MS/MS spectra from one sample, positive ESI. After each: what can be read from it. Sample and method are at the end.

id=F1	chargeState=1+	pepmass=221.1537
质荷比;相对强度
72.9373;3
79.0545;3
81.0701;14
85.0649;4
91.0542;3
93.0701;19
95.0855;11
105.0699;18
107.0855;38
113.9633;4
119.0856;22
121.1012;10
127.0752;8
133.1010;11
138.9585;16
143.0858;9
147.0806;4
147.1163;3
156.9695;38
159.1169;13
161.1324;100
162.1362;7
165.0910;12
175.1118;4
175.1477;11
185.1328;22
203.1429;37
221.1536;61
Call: Ion C14H21O2+, likely [M+H]+ of C14H20O2; structure open. (p = 0.86). Retention 311 s.
Annotated peaks: 221.1536 = C14H21O2+ precursor | 203.1429 = C14H19O+ loss of H2O | 185.1328 = C14H17+ loss of 2 H2O | 175.1477 = C13H19+ loss of CH2O2 | 175.1118 = C12H15O+ loss of C2H6O | 165.0910 = C10H13O2+ loss of C4H8 | 161.1324 = C12H17+ loss of C2H4O2 | 159.1169 = C12H15+ loss of C2H6O2 | 143.0858 = C11H11+ loss of C3H10O2 | 133.1010 = C10H13+ loss of C4H8O2 | 127.0752 = C7H11O2+ loss of C7H10 | 121.1012 = C9H13+ | 119.0856 = C9H11+ | 107.0855 = C8H11+ | 105.0699 = C8H9+ | 95.0855 = C7H11+ | 93.0701 = C7H9+ | 85.0649 = C5H9O+ | 81.0701 = C6H9+

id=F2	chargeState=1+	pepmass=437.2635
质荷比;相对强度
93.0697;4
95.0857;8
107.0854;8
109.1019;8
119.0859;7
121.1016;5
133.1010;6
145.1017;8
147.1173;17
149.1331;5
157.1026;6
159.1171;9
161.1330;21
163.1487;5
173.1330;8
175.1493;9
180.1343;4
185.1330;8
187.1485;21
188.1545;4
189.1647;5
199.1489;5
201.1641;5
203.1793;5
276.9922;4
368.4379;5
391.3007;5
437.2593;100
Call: Small ions: 173.1330 C13H17+, 161.1330 C12H17+, 159.1171 C12H15+, 147.1173 C11H15+, 145.1017 C11H13+, 133.1010 C10H13+, 121.1016 C9H13+, 119.0859 C9H11+, 107.0854 C8H11+, 95.0857 C7H11+, 93.0697 C7H9+. Retention 321 s.

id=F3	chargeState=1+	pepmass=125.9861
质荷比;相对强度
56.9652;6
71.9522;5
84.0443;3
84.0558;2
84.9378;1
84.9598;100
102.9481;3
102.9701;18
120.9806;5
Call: Probably not a sample metabolite as such: calcium adduct ion, CaC3H4NO2+. (p = 0.65). Retention 327 s.

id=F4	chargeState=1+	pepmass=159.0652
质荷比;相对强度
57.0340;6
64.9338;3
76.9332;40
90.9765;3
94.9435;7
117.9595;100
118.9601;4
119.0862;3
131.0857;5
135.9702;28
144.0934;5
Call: Likely inorganic or metal-containing ion. (p = 0.80). Retention 330 s.

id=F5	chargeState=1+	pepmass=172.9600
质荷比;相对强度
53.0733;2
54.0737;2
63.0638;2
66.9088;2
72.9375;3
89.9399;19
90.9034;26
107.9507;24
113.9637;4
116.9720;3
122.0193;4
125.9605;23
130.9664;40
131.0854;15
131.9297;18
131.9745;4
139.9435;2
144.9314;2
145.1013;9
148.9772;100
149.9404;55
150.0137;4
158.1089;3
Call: Likely inorganic or metal-containing ion. (p = 0.80). Retention 332 s.

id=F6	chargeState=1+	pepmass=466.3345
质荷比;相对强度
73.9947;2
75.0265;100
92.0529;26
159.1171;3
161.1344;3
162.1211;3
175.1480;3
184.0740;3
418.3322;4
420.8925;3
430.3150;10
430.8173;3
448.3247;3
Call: [M+H]+ of C27H47NO3S; a weak lead is CSCCNC(=O)CCC(C)C1CCC2C3C(O)CC4CC(O)CCC4(C)C3CCC12C or something close to it. Class: Steroids and steroid derivatives. (p = 0.51). Retention 317 s.
Annotated peaks: 430.3150 = C27H44NOS+ loss of 2 H2O | 418.3322 = C26H44NO3+ loss of CH4S | 92.0529 = C3H10NS+ | 75.0265 = C3H7S+
Ranked candidates for C27H47NO3S [M+H]+: CSCCNC(=O)CCC(C)C1CCC2C3C(O)CC4CC(O)CCC4(C)C3CCC12C 0.20 | CSCCNC(=O)CCC(C)C1CCC2C3CCC4CC(O)CCC4(C)C3CC(O)C12C 0.08 | CSCCNC(=O)CCC(C)C1CCC2C3CC(O)C4CC(O)CCC4(C)C3CCC12C (in silico) 0.05 | something else 0.67

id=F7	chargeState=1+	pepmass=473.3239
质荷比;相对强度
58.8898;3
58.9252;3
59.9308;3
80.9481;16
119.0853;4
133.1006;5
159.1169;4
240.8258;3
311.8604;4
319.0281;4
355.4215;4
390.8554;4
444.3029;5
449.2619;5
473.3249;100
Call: Best ion formula, uncertain: C29H45O5+. This scan alone may not settle the call. Retention 312 s.

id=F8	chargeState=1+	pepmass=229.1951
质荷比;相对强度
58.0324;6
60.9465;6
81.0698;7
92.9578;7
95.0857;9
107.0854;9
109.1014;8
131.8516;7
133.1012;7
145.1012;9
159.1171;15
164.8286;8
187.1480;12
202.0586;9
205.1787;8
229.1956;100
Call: Best ion formula, uncertain: C17H25+. (p = 0.75). Retention 324 s.
Annotated peaks: 229.1956 = C17H25+ precursor | 187.1480 = C14H19+ loss of C3H6 | 159.1171 = C12H15+ loss of C5H10 | 145.1012 = C11H13+ loss of C6H12 | 133.1012 = C10H13+ loss of C7H12 | 109.1014 = C8H13+ | 107.0854 = C8H11+ | 95.0857 = C7H11+ | 81.0698 = C6H9+

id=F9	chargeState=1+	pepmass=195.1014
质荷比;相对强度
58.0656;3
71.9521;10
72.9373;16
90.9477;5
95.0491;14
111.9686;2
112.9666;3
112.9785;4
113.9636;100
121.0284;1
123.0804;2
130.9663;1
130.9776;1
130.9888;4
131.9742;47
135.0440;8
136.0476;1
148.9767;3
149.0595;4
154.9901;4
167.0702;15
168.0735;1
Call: Ion C11H15O3+, likely [M+H]+ of C11H14O3; structure open. Some main peaks are unassigned, so the spectrum may be mixed. Retention 333 s.

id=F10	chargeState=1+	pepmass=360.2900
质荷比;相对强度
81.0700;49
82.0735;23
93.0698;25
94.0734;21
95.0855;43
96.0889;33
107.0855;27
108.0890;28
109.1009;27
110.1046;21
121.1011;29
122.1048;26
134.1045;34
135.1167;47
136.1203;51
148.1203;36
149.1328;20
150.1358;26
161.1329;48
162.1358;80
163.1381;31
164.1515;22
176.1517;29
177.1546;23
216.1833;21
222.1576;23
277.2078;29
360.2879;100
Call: Small ions: 161.1329 C12H17+, 149.1328 C11H17+, 135.1167 C10H15+, 121.1011 C9H13+, 109.1009 C8H13+, 107.0855 C8H11+, 95.0855 C7H11+, 93.0698 C7H9+, 81.0700 C6H9+. Retention 309 s.

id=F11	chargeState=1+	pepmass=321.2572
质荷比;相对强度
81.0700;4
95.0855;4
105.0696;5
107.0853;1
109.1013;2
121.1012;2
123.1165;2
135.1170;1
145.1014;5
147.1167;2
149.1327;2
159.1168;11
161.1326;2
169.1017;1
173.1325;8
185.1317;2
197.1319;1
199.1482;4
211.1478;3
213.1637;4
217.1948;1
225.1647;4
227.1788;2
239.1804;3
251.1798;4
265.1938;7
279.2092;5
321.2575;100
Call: Best ion formula, uncertain: C24H33+. This scan alone may not settle the call. (p = 0.85). Retention 320 s.
Annotated peaks: 321.2575 = C24H33+ precursor | 251.1798 = C19H23+ loss of C5H10 | 239.1804 = C18H23+ loss of C6H10 | 227.1788 = C17H23+ loss of C7H10 | 225.1647 = C17H21+ loss of C7H12 | 217.1948 = C16H25+ | 213.1637 = C16H21+ | 211.1478 = C16H19+ | 199.1482 = C15H19+ | 197.1319 = C15H17+ | 185.1317 = C14H17+ | 173.1325 = C13H17+ | 169.1017 = C13H13+ | 161.1326 = C12H17+ | 159.1168 = C12H15+ | 149.1327 = C11H17+ | 147.1167 = C11H15+ | 145.1014 = C11H13+ | 135.1170 = C10H15+ | 123.1165 = C9H15+ | 121.1012 = C9H13+ | 109.1013 = C8H13+ | 107.0853 = C8H11+ | 105.0696 = C8H9+ | 95.0855 = C7H11+ | 81.0700 = C6H9+
Ranked candidates for C24H36O2 [M+H-2H2O]+: CC12CCC(O)CC1=CC(O)C1C2CCC2(C)C(C3=CCCC3)CCC12 0.26 | CC#CC(C)(O)C1CCC2C3CC=C4CC(O)CCC4(C)C3CCC21C 0.05 | CC12CCC(C3=CCCC3)CC1=CC(O)C1C2CCC2(C)C(O)CCC12 0.05 | C=CCC1(O)CC2C3CC=C4CC(O)CCC4(C)C3CCC2(C)C1=CC 0.03 | something else 0.61

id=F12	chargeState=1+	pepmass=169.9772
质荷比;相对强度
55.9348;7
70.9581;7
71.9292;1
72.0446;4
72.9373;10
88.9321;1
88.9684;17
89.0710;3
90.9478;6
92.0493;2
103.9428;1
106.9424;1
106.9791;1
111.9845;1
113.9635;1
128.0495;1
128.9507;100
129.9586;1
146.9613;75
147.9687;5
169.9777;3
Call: Likely inorganic or metal-containing ion. (p = 0.80). Retention 328 s.

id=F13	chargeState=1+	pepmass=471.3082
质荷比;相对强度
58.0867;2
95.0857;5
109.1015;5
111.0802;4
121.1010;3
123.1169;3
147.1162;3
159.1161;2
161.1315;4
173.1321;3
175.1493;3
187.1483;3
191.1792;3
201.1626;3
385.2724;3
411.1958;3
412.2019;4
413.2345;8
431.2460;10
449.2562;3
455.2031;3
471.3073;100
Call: Best ion formula, uncertain: C27H44NaO5+. This scan alone may not settle the call. Retention 320 s.

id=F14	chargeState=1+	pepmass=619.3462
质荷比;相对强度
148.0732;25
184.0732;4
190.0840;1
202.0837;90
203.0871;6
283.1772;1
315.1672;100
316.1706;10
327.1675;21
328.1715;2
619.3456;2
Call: Likely Stercobilinogen, CCC1C(=O)NC(Cc2[nH]c(Cc3[nH]c(CC4NC(=O)C(C)C4CC)c(C)c3CCC(=O)O)c(CCC(=O)O)c2C)C1C (C33H48N4O6, [M+Na]+). (p = 0.77). Retention 310 s.
Annotated peaks: 619.3456 = C33H48N4NaO6+ precursor | 327.1675 = C17H24N2NaO3+ | 202.0837 = C10H13NNaO2+ | 148.0732 = C7H11NNaO+
Ranked candidates for C33H48N4O6 [M+Na]+: Stercobilinogen, CCC1C(=O)NC(Cc2[nH]c(Cc3[nH]c(CC4NC(=O)C(C)C4CC)c(C)c3CCC(=O)O)c(CCC(=O)O)c2C)C1C 0.77 | something else 0.23

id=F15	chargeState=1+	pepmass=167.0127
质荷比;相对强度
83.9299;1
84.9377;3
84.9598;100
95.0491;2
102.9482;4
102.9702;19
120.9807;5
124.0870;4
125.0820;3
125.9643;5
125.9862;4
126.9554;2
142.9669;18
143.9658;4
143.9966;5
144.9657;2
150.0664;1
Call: Likely inorganic or metal-containing ion. (p = 0.80). Retention 329 s.

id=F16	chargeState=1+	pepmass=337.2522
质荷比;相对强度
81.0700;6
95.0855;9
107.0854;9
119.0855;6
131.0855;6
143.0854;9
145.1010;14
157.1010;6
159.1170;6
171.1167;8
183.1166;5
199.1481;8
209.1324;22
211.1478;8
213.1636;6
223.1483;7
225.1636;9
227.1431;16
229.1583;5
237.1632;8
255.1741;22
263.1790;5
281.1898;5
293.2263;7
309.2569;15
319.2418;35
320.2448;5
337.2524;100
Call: Best ion formula, uncertain: C24H33O+. This scan alone may not settle the call. (p = 0.89). Retention 325 s.
Annotated peaks: 337.2524 = C24H33O+ precursor | 319.2418 = C24H31+ loss of H2O | 309.2569 = C23H33+ loss of CO | 293.2263 = C22H29+ loss of C2H4O | 281.1898 = C20H25O+ loss of C4H8 | 263.1790 = C20H23+ loss of C4H10O | 255.1741 = C18H23O+ loss of C6H10 | 237.1632 = C18H21+ | 229.1583 = C16H21O+ | 227.1431 = C16H19O+ | 225.1636 = C17H21+ | 223.1483 = C17H19+ | 213.1636 = C16H21+ | 211.1478 = C16H19+ | 209.1324 = C16H17+ | 199.1481 = C15H19+ | 183.1166 = C14H15+ | 171.1167 = C13H15+ | 159.1170 = C12H15+ | 157.1010 = C12H13+ | 145.1010 = C11H13+ | 143.0854 = C11H11+ | 131.0855 = C10H11+ | 119.0855 = C9H11+ | 107.0854 = C8H11+ | 95.0855 = C7H11+ | 81.0700 = C6H9+

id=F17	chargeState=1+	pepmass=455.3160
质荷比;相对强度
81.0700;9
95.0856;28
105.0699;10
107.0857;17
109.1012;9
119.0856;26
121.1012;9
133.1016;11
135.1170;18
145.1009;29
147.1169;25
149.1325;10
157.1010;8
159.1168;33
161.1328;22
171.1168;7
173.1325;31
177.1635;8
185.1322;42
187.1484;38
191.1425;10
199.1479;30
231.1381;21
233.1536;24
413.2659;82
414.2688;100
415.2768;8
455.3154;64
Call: Composition C29H43O4+; not identified further. This scan alone may not settle the call. (p = 0.97). Retention 315 s.
Annotated peaks: 455.3154 = C29H43O4+ precursor | 233.1536 = C15H21O2+ | 231.1381 = C15H19O2+ | 199.1479 = C15H19+ | 191.1425 = C13H19O+ | 187.1484 = C14H19+ | 185.1322 = C14H17+ | 177.1635 = C13H21+ | 173.1325 = C13H17+ | 171.1168 = C13H15+ | 161.1328 = C12H17+ | 159.1168 = C12H15+ | 157.1010 = C12H13+ | 149.1325 = C11H17+ | 147.1169 = C11H15+ | 145.1009 = C11H13+ | 135.1170 = C10H15+ | 133.1016 = C10H13+ | 121.1012 = C9H13+ | 119.0856 = C9H11+ | 109.1012 = C8H13+ | 107.0857 = C8H11+ | 105.0699 = C8H9+ | 95.0856 = C7H11+ | 81.0700 = C6H9+

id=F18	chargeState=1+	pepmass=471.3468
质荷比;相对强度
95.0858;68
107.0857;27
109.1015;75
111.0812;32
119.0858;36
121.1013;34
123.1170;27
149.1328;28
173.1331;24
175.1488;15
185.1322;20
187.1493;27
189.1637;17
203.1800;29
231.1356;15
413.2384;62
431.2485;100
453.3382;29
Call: Composition C30H47O4+; not identified further. Class: Prenol lipids. (p = 0.99). Retention 319 s.
Annotated peaks: 203.1800 = C15H23+ | 189.1637 = C14H21+ | 185.1322 = C14H17+ | 175.1488 = C13H19+ | 173.1331 = C13H17+ | 149.1328 = C11H17+ | 123.1170 = C9H15+ | 121.1013 = C9H13+ | 119.0858 = C9H11+ | 111.0812 = C7H11O+ | 109.1015 = C8H13+ | 107.0857 = C8H11+ | 95.0858 = C7H11+
Ranked candidates for C30H46O4 [M+H]+: Gypsogenin, CC1(C)CCC2(C(=O)O)CCC3(C)C(=CCC4C5(C)CCC(O)C(C)(C=O)C5CCC43C)C2C1 0.25 | CC12CC3C4=CCC5C6(C)CCC(O)C(C)(C)C6CCC5(C)C4(C)CCC3(C)C(O)C1OC2=O 0.06 | something else 0.69

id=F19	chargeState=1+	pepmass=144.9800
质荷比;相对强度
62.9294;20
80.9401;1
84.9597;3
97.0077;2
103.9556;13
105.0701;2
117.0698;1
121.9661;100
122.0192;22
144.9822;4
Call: Likely inorganic or metal-containing ion. (p = 0.80). Retention 319 s.

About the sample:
Organism: Rattus norvegicus
Mass spectrometer: Q Exactive
Run details: setting: site NY; material: cecum; method: C18 reverse phase, positive mode, Q Exactive; extract: 50% MeOH
Study: CMI - SEED - Cecum Metabolomics
Accession: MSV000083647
